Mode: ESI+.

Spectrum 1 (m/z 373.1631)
93.070;7 C7H9+
95.086;5 C7H11+
105.034;19 C7H5O+
149.060;35 C9H9O2+
151.112;5 C10H15O+
163.039;16 C9H7O3+
163.076;6 C10H11O2+
181.050;5 C9H9O4+
207.065;8 C11H11O4+
373.162;100 C21H25O6+ (precursor)
Assignment: Ion C21H25O6+, likely [M+H]+ of C21H24O6; structure open. Retention 224 s.

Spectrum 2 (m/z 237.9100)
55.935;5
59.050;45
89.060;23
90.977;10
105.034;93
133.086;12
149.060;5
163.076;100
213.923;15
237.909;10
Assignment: Unassigned. Retention 486 s.

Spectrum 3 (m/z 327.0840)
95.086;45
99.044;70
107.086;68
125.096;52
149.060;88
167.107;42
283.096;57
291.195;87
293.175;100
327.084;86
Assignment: Low-mass fragments fit 107.086 C8H11+, 95.086 C7H11+. Retention 193 s.

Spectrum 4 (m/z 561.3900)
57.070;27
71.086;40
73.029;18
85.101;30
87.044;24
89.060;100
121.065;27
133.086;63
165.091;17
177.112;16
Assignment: Ranked ion formulas (unconfirmed): C30H58O7P+, score 0.29. Low-mass fragments fit 89.060 C4H9O2+, 87.044 C4H7O2+, 85.101 C6H13+, 73.029 C3H5O2+, 71.086 C5H11+, 57.070 C4H9+. Often a marker: 89.060 (polyethylene glycol unit); isomers are possible. Retention 277 s.

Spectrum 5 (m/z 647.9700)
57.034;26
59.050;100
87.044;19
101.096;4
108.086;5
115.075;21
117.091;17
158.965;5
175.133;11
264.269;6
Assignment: Low-mass fragments fit 117.091 C6H13O2+, 87.044 C4H7O2+, 59.050 C3H7O+, 57.034 C3H5O+. Retention 420 s.

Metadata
Organism or sample type: Homo sapiens
Acquired on: Q Exactive
Study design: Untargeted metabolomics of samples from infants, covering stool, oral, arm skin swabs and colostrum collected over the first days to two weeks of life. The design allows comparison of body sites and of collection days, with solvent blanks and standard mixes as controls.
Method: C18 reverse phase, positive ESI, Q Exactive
Material: oral cavity swab
Time: day 6
Extract: ethanol-water (9:1)
MassIVE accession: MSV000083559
